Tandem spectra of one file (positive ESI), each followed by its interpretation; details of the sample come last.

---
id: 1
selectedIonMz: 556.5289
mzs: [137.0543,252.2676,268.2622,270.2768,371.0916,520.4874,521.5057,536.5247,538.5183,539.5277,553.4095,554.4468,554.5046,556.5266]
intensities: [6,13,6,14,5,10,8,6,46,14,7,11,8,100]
annotation: [null,"C17H34N+","C17H34NO+","C17H36NO+",null,null,null,null,"C34H68NO3+ (H2O lost)",null,null,null,null,"C34H70NO4+ (precursor)"]
Annotation: Tentative composition C34H70NO4+. Class: Sphingolipids. (p = 0.83). RT = 13.0 min

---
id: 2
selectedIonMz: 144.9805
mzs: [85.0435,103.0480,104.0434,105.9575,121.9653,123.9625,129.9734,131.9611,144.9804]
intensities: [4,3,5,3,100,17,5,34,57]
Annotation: Reads as inorganic or metal-containing ion. (p = 0.80). RT = 13.0 min

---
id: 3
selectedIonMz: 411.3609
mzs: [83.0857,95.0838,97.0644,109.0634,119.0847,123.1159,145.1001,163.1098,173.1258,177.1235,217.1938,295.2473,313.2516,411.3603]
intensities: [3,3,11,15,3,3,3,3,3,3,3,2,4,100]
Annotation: Small ions: 145.1001 C11H13+, 123.1159 C9H15+, 119.0847 C9H11+, 83.0857 C6H11+. RT = 13.1 min

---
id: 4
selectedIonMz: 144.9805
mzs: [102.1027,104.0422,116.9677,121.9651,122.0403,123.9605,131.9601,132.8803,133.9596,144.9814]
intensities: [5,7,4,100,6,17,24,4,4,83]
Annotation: Reads as inorganic or metal-containing ion. (p = 0.80). RT = 13.1 min

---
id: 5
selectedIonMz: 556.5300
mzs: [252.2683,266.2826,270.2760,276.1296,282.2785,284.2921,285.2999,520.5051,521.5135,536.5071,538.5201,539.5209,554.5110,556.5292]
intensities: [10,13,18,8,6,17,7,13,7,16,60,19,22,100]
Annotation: Composition C34H70NO4+; not identified further. RT = 13.1 min

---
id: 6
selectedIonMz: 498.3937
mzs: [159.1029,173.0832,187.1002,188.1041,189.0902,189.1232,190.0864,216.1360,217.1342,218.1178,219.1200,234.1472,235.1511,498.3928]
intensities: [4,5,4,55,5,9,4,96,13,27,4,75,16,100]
annotation: [null,null,null,null,"C12H13O2+",null,"C11H12NO2+","C14H18NO+",null,null,null,"C14H20NO2+",null,"C32H52NO3+ (precursor)"]
Annotation: Tentative composition C32H52NO3+. (p = 0.59). RT = 13.1 min

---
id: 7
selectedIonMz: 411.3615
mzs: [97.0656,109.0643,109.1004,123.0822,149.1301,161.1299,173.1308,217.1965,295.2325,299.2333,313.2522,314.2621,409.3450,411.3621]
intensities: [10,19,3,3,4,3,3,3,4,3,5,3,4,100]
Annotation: Tentative composition C29H47O+. RT = 13.1 min

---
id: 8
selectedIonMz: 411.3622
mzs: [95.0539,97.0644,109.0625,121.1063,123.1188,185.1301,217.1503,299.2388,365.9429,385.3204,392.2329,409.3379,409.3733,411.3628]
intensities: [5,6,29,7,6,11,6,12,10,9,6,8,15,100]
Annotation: Tentative composition C29H47O+. A better scan would help confirm this. RT = 13.1 min

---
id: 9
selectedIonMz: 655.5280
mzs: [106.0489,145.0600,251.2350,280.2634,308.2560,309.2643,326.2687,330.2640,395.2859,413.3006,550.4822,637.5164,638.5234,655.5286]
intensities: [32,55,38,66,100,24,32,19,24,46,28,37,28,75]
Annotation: Neutral losses: H2O to 637.5164. Small ions: 106.0489 C3H8NO3+. RT = 13.1 min

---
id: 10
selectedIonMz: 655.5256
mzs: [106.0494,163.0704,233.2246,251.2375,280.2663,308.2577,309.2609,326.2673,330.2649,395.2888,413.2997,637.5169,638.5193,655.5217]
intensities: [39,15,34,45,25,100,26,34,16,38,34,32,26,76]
annotation: ["C3H8NO3+","C5H11N2O4+","C17H29+",null,null,"C19H34NO2+",null,"C19H36NO3+","C21H34N2O+•","C22H39N2O4+","C22H41N2O5+",null,"C37H70N2O6+•","C37H71N2O7+ (precursor)"]
Annotation: [M+H]+ of C37H70N2O7; a weak lead is CC(C)CCCCCCCCCCCC(=O)OC(CCCCCCCCCCCC(C)C)CC(=O)NCC(=O)NC(CO)C(=O)O or something close to it. Class: Carboxylic acids and derivatives. (p = 0.52). RT = 13.2 min.
Structure candidates for C37H70N2O7 [M+H]+, most likely first: CC(C)CCCCCCCCCCCC(=O)OC(CCCCCCCCCCCC(C)C)CC(=O)NCC(=O)NC(CO)C(=O)O: 26%; NAGlySer 15:0/17:0, CCCCCCCCCCCCCCC(=O)OC(CCCCCCCC)CCCCCCCC(=O)NCC(=O)NC(CO)C(=O)O: 5%; something else: 69%

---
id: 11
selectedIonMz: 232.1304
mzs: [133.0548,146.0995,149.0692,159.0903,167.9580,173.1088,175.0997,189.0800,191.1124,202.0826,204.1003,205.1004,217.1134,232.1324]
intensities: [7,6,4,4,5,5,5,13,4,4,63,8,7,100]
annotation: [null,null,null,null,null,null,null,null,null,null,"C12H14NO2+ (C2H4 lost)",null,null,"C14H18NO2+ (precursor)"]
Annotation: Likely formula C14H17NO2 ([M+H]+, ion C14H18NO2+). A better scan would help confirm this. (p = 0.73). RT = 13.2 min

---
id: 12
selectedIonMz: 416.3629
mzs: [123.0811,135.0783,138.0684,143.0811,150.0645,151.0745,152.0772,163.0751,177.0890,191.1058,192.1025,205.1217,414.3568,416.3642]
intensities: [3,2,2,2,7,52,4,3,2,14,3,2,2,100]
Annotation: Tentative formulas, best first: C24H51NO2P+ (score 0.10, explains 50%). RT = 13.2 min

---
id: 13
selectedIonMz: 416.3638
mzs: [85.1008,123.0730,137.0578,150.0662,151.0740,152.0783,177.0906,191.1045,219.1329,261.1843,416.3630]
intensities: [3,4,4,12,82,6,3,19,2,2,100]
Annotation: Tentative formulas, best first: C24H51NO2P+ (score 0.09, explains 58%). RT = 13.2 min

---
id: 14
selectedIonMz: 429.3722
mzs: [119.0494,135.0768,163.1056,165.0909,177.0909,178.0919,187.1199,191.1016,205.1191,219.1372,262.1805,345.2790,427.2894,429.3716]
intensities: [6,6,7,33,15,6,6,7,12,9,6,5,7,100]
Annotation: Tentative composition C29H49O2+. RT = 13.3 min

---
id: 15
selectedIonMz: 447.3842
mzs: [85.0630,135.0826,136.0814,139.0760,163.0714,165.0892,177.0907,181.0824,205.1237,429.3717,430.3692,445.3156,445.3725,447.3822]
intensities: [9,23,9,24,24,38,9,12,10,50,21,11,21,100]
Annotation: Composition C29H51O3+; not identified further. A better scan would help confirm this. RT = 13.3 min

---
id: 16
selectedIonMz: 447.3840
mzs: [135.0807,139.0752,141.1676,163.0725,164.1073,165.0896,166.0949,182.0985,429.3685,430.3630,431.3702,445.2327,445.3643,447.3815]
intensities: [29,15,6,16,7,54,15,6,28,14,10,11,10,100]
annotation: ["C9H11O+","C8H11O2+",null,null,null,"C10H13O2+",null,null,"C29H49O2+ (H2O lost)",null,null,null,null,"C29H51O3+ (precursor)"]
Annotation: Tentative composition C29H51O3+. (p = 0.79). RT = 13.3 min.
Structure candidates for C29H50O3 [M+H]+, most likely first: Tocopherylquinone, CC1=C(C)C(=O)C(CCC(C)(O)CCCC(C)CCCC(C)CCCC(C)C)=C(C)C1=O: 25%; Cc1c(O)c(C)c2c(c1CO)OC(C)(CCCC(C)CCCC(C)CCCC(C)C)CC2: 13%; Cc1c(C)c2c(c(C)c1O)CCC(C)(CCCC(C)CC(O)CC(C)CCCC(C)C)O2: 6%; 13-hydroxy-alpha-tocopherol, Cc1c(C)c2c(c(C)c1O)CCC(C)(CCCC(C)CCCC(C)CCCC(C)CO)O2: 4%; Cc1c(C)c2c(c(C)c1OO)CCC(C)(CCCC(C)CCCC(C)CCCC(C)C)O2: 4%; something else: 48%

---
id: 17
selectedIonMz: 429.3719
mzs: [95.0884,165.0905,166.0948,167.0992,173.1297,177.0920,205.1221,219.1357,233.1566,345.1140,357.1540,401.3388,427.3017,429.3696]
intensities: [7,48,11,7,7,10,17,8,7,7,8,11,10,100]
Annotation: Composition C29H49O2+; not identified further. RT = 13.3 min

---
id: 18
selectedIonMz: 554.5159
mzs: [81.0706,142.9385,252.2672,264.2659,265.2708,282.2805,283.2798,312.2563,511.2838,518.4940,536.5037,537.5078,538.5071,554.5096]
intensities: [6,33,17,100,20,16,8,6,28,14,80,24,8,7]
annotation: [null,null,"C17H34N+","C18H34N+",null,null,null,null,null,null,"C34H66NO3+ (H2O lost)",null,null,"C34H68NO4+ (precursor)"]
Annotation: A weak lead: Cer 34:1;O3, C34H67NO4, [M+H]+. A better scan would help confirm this. (p = 0.67). RT = 13.3 min

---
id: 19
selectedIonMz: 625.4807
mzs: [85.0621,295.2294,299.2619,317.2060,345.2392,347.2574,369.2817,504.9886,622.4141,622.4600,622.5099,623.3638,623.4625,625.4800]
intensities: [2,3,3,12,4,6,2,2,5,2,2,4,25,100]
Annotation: No annotation. RT = 13.3 min

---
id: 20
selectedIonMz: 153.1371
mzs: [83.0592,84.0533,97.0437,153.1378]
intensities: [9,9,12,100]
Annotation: Tentative composition C9H17N2+. A better scan would help confirm this. RT = 13.4 min

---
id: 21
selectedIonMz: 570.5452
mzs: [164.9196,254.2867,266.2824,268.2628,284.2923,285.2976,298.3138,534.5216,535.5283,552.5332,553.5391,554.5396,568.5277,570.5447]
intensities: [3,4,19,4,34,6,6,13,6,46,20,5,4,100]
annotation: [null,null,"C18H36N+","C17H34NO+","C18H38NO+",null,null,"C35H68NO2+ (2 H2O lost)",null,"C35H70NO3+ (H2O lost)",null,null,null,"C35H72NO4+ (precursor)"]
Annotation: A weak lead: Cer 35:0;O3, C35H71NO4, [M+H]+. (p = 0.51). RT = 13.5 min

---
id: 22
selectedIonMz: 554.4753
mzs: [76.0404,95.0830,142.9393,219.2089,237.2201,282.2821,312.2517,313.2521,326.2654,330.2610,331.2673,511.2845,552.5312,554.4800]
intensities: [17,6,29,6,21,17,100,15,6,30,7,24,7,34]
annotation: [null,null,null,"C16H27+","C16H29O+",null,"C18H34NO3+",null,"C19H36NO3+","C18H36NO4+",null,null,null,"C33H64NO5+ (precursor)"]
Annotation: Likely formula C33H63NO5 ([M+H]+, ion C33H64NO5+). Class: Carboxylic acids and derivatives. (p = 0.83). RT = 13.5 min.
Structure candidates for C33H63NO5 [M+H]+, most likely first: Topostin B-553, CCCCCCCCCCCCCC(CC(=O)NCC(=O)O)OC(=O)CCCCCCCCCCCC(C)C: 21%; 2-(9-tetradecanoyloxyheptadecanoylamino)acetic acid, CCCCCCCCCCCCCC(=O)OC(CCCCCCCC)CCCCCCCC(=O)NCC(=O)O: 6%; 2-(9-decanoyloxyhenicosanoylamino)acetic acid, CCCCCCCCCCCCC(CCCCCCCC(=O)NCC(=O)O)OC(=O)CCCCCCCCC: 5%; 2-(7-octadecanoyloxytridecanoylamino)acetic acid, CCCCCCCCCCCCCCCCCC(=O)OC(CCCCCC)CCCCCC(=O)NCC(=O)O: 5%; 2-(9-undecanoyloxyicosanoylamino)acetic acid, CCCCCCCCCCCC(CCCCCCCC(=O)NCC(=O)O)OC(=O)CCCCCCCCCC: 4%; something else: 59%

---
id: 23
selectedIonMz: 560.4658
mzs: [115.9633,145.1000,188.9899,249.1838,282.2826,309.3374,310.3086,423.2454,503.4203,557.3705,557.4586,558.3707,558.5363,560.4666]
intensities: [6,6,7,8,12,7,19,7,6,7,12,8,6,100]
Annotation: Small ions: 145.1000 C11H13+. RT = 13.5 min

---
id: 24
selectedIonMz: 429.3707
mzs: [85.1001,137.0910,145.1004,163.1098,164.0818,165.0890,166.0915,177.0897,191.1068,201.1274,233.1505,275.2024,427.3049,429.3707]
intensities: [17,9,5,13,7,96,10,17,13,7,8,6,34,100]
annotation: ["C6H13+",null,"C11H13+","C11H15O+",null,"C10H13O2+",null,"C11H13O2+","C12H15O2+","C14H17O+","C15H21O2+",null,null,"C29H49O2+ (precursor)"]
Annotation: Likely formula C29H48O2 ([M+H]+, ion C29H49O2+). Class: Prenol lipids. (p = 0.86). RT = 13.5 min.
Structure candidates for C29H48O2 [M+H]+, most likely first: Cc1c(C)c2c(c(C)c1O)CCC(C)(C=CCC(C)CCCC(C)CCCC(C)C)O2: 25%; Cc1c(C)c2c(c(C)c1O)CCC(C)(CCCC(C)CCCC(C)CCC1CC1C)O2: 4%; C=C(C)C(CCC(C)CCCC(C)C)CCC1(C)CCc2c(C)c(O)c(C)c(C)c2O1: 3%; something else: 68%

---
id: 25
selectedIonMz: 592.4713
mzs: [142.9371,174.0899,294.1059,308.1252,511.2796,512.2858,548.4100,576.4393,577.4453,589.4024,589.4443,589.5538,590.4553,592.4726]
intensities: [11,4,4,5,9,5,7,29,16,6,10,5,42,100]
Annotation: Tentative formulas, best first: C39H62NO3+ (score 0.31, explains 59%). RT = 13.5 min

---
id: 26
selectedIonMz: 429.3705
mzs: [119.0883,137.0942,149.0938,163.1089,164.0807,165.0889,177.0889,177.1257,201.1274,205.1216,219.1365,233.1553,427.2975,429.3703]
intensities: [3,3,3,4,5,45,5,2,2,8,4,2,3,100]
annotation: [null,"C9H13O+",null,null,null,"C10H13O2+","C11H13O2+","C12H17O+","C14H17O+","C13H17O2+","C14H19O2+",null,null,"C29H49O2+ (precursor)"]
Annotation: Likely formula C29H48O2 ([M+H]+, ion C29H49O2+). (p = 0.71). RT = 13.5 min.
Structure candidates for C29H48O2 [M+H]+, most likely first: C=C(C)CCCC(C)CCCC(C)CCCC1(C)CCc2c(C)c(O)c(C)c(C)c2O1: 30%; C=C(C)C(CCC(C)CCCC(C)C)CCC1(C)CCc2c(C)c(O)c(C)c(C)c2O1: 3%; something else: 67%

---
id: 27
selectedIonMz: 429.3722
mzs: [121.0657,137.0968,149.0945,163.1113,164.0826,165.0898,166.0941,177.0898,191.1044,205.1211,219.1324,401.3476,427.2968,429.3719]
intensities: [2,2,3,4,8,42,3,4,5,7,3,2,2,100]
annotation: [null,null,"C10H13O+","C11H15O+","C10H12O2+•","C10H13O2+",null,"C11H13O2+","C12H15O2+","C13H17O2+",null,null,null,"C29H49O2+ (precursor)"]
Annotation: Likely formula C29H48O2 ([M+H]+, ion C29H49O2+). Class: Prenol lipids. (p = 0.72). RT = 13.6 min.
Structure candidates for C29H48O2 [M+H]+, most likely first: C=C(C)CCCC(C)CCCC(C)CCCC1(C)CCc2c(C)c(O)c(C)c(C)c2O1: 30%; C=C(C)C(CCC(C)CCCC(C)C)CCC1(C)CCc2c(C)c(O)c(C)c(C)c2O1: 3%; something else: 67%

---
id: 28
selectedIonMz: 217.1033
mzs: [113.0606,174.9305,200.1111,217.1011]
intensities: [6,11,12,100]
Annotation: Reads as inorganic or metal-containing ion. A better scan would help confirm this. (p = 0.74). RT = 13.6 min

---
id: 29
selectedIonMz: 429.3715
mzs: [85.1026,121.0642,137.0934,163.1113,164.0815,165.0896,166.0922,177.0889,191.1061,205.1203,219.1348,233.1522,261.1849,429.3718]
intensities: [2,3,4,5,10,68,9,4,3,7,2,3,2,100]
annotation: [null,null,null,"C11H15O+","C10H12O2+•","C10H13O2+",null,"C11H13O2+","C12H15O2+","C13H17O2+",null,null,null,"C29H49O2+ (precursor)"]
Annotation: Likely formula C29H48O2 ([M+H]+, ion C29H49O2+). Class: Prenol lipids. (p = 0.73). RT = 13.6 min.
Structure candidates for C29H48O2 [M+H]+, most likely first: C=C(C)CCCC(C)CCCC(C)CCCC1(C)CCc2c(C)c(O)c(C)c(C)c2O1: 30%; C=C(C)C(CCC(C)CCCC(C)C)CCC1(C)CCc2c(C)c(O)c(C)c(C)c2O1: 3%; something else: 67%

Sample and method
Source: Mus musculus
Mass spectrometer: maXis
Treatment: normal chow diet
Method: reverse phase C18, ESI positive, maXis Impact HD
Genotype: wild type
Time: 6 months
Extract: ethanol-water (9:1)
Strain: C57Bl/6
Antibiotics: none
Material: feces
Dataset: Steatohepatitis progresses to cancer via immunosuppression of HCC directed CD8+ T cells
